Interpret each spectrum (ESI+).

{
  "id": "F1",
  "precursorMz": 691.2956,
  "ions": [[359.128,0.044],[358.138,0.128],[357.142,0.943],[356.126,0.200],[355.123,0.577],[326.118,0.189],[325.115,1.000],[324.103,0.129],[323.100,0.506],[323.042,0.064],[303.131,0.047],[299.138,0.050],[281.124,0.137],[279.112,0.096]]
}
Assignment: Ion formula probably C34H44N4NaO10+. This ion alone may not settle the call. (p = 0.64). tR 224 s.

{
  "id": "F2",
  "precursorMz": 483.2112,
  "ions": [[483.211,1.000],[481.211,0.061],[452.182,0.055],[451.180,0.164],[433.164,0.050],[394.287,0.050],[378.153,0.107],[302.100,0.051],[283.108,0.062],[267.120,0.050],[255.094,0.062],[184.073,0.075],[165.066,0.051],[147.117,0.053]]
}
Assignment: Tentative formulas, best first: C26H31N2O7+ 0.10. tR 231 s.

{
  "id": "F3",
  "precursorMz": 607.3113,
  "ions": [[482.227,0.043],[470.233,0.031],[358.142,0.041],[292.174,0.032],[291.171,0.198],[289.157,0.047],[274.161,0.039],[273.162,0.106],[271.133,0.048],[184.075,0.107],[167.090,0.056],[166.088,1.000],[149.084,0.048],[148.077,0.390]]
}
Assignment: Ion formula probably C33H43N4O7+. Much of the strong signal is not assigned to this ion. tR 272 s.

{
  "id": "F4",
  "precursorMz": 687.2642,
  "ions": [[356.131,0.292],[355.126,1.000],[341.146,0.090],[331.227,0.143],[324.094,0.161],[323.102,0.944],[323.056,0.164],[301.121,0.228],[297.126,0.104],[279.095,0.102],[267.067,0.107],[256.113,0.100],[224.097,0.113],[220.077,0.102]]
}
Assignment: Ion formula probably C34H40N4NaO10+. This ion alone may not settle the call. (p = 0.67). tR 220 s.
Assigned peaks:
220.077 C15H10NO+

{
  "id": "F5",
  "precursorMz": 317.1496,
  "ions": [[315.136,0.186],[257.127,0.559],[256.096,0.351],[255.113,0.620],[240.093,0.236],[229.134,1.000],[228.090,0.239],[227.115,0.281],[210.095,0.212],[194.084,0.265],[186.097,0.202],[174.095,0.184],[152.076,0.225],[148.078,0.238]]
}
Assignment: Ion formula probably C17H21N2O4+. (p = 0.54). tR 231 s.
Assigned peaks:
229.134 C14H17N2O+
255.113 C15H15N2O2+
256.096 C15H14NO3+
257.127 C15H17N2O2+

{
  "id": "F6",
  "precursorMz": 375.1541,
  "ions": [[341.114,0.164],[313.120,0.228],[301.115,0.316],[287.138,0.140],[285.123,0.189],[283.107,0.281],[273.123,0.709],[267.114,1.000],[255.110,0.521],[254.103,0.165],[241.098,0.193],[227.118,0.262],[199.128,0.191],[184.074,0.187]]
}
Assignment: Ion formula probably C19H23N2O6+. (p = 0.52). tR 237 s.
Ranked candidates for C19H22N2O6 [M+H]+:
CCOC(=O)C1=C(C)NC(C)=C(C(=O)OCC)C1c1ccccc1[N+](=O)[O-], p=0.16
not listed, p=0.84
Assigned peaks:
184.074 C12H10NO+
227.118 C14H15N2O+
241.098 C14H13N2O2+
254.103 C12H16NO5+
267.114 C16H15N2O2+
273.123 C15H17N2O3+
283.107 C16H15N2O3+
285.123 C16H17N2O3+
287.138 C16H19N2O3+
313.120 C17H17N2O4+
341.114 C18H17N2O5+

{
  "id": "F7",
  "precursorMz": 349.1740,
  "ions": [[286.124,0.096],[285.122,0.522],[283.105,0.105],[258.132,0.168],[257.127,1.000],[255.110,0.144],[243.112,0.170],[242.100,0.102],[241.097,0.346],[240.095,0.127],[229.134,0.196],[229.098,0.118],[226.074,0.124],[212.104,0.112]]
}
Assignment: Ion formula probably C18H25N2O5+. (p = 0.54). tR 251 s.
Ranked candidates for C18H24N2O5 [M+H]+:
COc1ccc(-c2cc(N)ccc2NCC(O)CO)c(OC)c1OC, p=0.10
COc1ccc(-c2cc(CC(O)CO)cc(N)c2N)c(OC)c1OC, p=0.06
COc1ccc(-c2cc(N)cc(N)c2CC(O)CO)c(OC)c1OC, p=0.05
COc1ccc(-c2cc(NCC(O)CO)ccc2N)c(OC)c1OC, p=0.05
not listed, p=0.74
Assigned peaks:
229.098 C13H13N2O2+
229.134 C14H17N2O+
243.112 C14H15N2O2+
257.127 C15H17N2O2+
283.105 C16H15N2O3+
285.122 C16H17N2O3+

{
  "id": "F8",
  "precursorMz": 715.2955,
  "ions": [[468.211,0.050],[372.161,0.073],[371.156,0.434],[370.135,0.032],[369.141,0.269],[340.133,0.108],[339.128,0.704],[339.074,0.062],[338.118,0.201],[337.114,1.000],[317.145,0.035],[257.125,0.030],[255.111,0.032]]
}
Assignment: Tentative formulas, best first: C37H47O14+ 0.21. tR 251 s.

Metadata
Source given for the study: animalia
Mass spectrometer: maXis
Preparation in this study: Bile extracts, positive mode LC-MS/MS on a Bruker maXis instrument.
Method: positive mode LC-MS/MS, maXis
Material: bile
Dataset: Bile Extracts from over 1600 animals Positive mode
